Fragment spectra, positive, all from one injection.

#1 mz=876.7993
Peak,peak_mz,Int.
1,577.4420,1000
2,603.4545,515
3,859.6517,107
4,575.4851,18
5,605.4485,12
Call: Composition C55H106NO6+; not identified further. A better scan would help confirm this. Some main peaks are unassigned, so the spectrum may be mixed. Retention time: 28.1 min.

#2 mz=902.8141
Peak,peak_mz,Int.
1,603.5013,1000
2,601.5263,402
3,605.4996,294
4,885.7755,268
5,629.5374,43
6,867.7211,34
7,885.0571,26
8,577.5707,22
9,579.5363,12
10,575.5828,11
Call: Best ion formula, uncertain: C57H108NO6+. Retention time: 28.2 min.

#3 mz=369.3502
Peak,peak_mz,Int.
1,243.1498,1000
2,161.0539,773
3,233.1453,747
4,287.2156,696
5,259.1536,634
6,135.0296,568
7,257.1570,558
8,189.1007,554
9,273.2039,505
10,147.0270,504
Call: Composition C27H45+; not identified further. A better scan would help confirm this. Some main peaks are unassigned, so the spectrum may be mixed. Retention time: 28.3 min.

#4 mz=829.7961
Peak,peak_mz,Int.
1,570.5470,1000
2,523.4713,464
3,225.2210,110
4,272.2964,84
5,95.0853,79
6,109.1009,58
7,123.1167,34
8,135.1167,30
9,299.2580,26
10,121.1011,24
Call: Small ions: 109.1009 C8H13+, 95.0853 C7H11+. No formula scored well. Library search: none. Retention time: 28.3 min.

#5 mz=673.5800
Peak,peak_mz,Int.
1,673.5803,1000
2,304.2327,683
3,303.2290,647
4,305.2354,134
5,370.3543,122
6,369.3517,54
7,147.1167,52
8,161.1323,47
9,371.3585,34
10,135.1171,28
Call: Small ions: 161.1323 C12H17+, 147.1167 C11H15+. No formula scored well. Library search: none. Retention time: 28.4 min.

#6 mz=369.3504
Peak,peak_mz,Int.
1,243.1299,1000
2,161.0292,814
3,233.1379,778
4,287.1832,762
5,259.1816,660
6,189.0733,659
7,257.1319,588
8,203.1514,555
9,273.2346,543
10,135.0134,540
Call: Composition C27H45+; not identified further. A better scan would help confirm this. Some main peaks are unassigned, so the spectrum may be mixed. Retention time: 28.4 min.

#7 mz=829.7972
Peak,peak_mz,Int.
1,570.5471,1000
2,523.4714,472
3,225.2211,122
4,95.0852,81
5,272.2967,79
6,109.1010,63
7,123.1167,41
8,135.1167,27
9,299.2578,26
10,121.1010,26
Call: Small ions: 109.1010 C8H13+, 95.0852 C7H11+. No formula scored well. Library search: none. Retention time: 28.4 min.

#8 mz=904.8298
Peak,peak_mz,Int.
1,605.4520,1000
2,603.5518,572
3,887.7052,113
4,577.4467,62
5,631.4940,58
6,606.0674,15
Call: Best ion formula, uncertain: C57H110NO6+. Some main peaks are unassigned, so the spectrum may be mixed. Retention time: 28.6 min.

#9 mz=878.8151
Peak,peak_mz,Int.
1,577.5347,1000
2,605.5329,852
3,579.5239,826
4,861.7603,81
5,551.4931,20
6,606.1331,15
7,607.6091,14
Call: Composition C55H108NO6+; not identified further. A better scan would help confirm this. Retention time: 28.6 min.

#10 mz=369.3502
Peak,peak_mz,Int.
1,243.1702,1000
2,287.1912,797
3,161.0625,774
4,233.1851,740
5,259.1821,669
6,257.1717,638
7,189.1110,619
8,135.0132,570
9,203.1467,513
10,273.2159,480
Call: Composition C27H45+; not identified further. A better scan would help confirm this. Some main peaks are unassigned, so the spectrum may be mixed. Retention time: 28.6 min.

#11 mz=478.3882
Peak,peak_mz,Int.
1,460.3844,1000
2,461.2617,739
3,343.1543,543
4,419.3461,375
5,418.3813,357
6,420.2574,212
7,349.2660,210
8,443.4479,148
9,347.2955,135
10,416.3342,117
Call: Best ion formula, uncertain: C29H52NO4+. Some main peaks are unassigned, so the spectrum may be mixed. Retention time: 28.7 min.

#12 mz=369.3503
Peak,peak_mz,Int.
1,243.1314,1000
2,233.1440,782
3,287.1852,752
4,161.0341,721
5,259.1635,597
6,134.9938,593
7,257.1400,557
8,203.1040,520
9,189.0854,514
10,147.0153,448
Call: Composition C27H45+; not identified further. A better scan would help confirm this. Some main peaks are unassigned, so the spectrum may be mixed. Retention time: 28.9 min.

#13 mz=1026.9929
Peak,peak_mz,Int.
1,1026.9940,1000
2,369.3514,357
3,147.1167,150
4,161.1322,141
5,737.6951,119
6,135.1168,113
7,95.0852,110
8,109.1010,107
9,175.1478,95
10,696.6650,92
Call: Small ions: 161.1322 C12H17+, 147.1167 C11H15+, 135.1168 C10H15+, 109.1010 C8H13+, 95.0852 C7H11+. No formula scored well. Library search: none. Retention time: 28.9 min.

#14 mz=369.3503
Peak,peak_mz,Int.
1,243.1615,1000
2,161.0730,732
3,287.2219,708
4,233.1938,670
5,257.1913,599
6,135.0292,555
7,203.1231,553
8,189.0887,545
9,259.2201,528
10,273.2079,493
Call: Best ion formula, uncertain: C27H45+. A better scan would help confirm this. Some main peaks are unassigned, so the spectrum may be mixed. Retention time: 29.0 min.

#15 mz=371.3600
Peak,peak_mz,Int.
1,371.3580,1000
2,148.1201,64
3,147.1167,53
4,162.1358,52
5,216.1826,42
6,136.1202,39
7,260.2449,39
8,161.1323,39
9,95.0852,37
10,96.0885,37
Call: Small ions: 161.1323 C12H17+, 147.1167 C11H15+, 95.0852 C7H11+. No formula scored well. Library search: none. Retention time: 29.1 min.

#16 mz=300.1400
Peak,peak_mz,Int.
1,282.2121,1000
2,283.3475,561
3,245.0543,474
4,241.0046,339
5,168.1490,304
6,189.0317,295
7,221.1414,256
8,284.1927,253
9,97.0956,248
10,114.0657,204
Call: No formula scored well. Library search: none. Retention time: 29.3 min.

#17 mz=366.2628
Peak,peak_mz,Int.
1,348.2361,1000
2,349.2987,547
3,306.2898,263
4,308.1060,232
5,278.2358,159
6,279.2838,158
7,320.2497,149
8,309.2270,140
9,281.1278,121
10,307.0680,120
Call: Best ion formula, uncertain: C21H36NO4+. Some main peaks are unassigned, so the spectrum may be mixed. Retention time: 29.3 min.

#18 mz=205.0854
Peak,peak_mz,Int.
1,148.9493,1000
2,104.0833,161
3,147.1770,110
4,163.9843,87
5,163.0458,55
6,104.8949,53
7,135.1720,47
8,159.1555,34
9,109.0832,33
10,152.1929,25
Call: Best ion formula, uncertain: C12H13O3+. A better scan would help confirm this. Some main peaks are unassigned, so the spectrum may be mixed. Retention time: 29.4 min.

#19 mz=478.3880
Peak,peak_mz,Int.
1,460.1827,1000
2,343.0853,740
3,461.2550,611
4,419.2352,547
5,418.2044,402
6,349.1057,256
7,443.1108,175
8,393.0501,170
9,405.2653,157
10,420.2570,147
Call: Best ion formula, uncertain: C29H52NO4+. Some main peaks are unassigned, so the spectrum may be mixed. Retention time: 29.4 min.

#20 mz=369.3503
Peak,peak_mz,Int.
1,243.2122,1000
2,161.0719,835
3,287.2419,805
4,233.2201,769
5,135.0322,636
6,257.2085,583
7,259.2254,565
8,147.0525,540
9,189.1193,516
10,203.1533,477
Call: Composition C27H45+; not identified further. A better scan would help confirm this. Some main peaks are unassigned, so the spectrum may be mixed. Retention time: 29.5 min.

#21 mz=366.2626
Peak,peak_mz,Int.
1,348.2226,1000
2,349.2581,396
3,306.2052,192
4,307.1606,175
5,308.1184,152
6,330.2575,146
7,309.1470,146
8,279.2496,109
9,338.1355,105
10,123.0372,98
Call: Best ion formula, uncertain: C21H36NO4+. Some main peaks are unassigned, so the spectrum may be mixed. Retention time: 29.5 min.

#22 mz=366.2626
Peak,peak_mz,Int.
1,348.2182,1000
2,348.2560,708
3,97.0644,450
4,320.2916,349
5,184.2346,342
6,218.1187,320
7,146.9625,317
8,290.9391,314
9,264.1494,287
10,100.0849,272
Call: Best ion formula, uncertain: C21H36NO4+. Retention time: 29.7 min.

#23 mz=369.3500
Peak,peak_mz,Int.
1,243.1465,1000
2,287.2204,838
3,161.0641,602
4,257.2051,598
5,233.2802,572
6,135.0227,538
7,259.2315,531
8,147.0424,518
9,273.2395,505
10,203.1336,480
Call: Composition C27H45+; not identified further. A better scan would help confirm this. Some main peaks are unassigned, so the spectrum may be mixed. Retention time: 29.8 min.

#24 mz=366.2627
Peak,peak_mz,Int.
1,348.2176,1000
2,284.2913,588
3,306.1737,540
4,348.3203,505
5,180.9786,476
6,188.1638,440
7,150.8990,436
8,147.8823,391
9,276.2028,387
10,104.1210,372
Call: Best ion formula, uncertain: C21H36NO4+. Retention time: 29.9 min.

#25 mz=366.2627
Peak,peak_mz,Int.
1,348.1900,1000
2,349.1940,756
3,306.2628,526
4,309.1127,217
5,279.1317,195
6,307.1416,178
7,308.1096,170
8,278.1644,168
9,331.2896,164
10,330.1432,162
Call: Best ion formula, uncertain: C21H36NO4+. A better scan would help confirm this. Some main peaks are unassigned, so the spectrum may be mixed. Retention time: 29.9 min.

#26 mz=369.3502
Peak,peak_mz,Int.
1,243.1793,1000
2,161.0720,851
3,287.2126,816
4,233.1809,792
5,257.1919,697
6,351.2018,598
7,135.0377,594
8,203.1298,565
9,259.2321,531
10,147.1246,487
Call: Composition C27H45+; not identified further. A better scan would help confirm this. Some main peaks are unassigned, so the spectrum may be mixed. Retention time: 30.0 min.

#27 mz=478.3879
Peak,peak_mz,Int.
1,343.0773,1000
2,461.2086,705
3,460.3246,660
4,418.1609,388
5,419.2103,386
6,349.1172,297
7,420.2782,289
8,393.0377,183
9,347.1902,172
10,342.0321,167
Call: Best ion formula, uncertain: C29H52NO4+. Some main peaks are unassigned, so the spectrum may be mixed. Retention time: 30.0 min.

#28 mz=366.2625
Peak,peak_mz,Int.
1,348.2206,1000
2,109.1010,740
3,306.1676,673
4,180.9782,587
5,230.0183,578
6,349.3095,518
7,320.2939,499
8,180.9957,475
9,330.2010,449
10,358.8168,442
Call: Best ion formula, uncertain: C21H36NO4+. A better scan would help confirm this. Retention time: 30.1 min.

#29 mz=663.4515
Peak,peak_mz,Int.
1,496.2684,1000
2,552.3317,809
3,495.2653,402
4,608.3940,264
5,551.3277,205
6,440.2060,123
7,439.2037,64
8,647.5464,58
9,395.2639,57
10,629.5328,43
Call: Composition C42H64O4P+; not identified further. Retention time: 30.2 min.

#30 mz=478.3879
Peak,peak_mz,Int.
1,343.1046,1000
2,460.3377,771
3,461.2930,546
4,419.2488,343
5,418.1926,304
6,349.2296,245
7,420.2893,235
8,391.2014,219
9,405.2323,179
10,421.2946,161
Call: Best ion formula, uncertain: C29H52NO4+. Some main peaks are unassigned, so the spectrum may be mixed. Retention time: 30.3 min.

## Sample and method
Mass spectrometer: LTQ Velos ETD
Sample: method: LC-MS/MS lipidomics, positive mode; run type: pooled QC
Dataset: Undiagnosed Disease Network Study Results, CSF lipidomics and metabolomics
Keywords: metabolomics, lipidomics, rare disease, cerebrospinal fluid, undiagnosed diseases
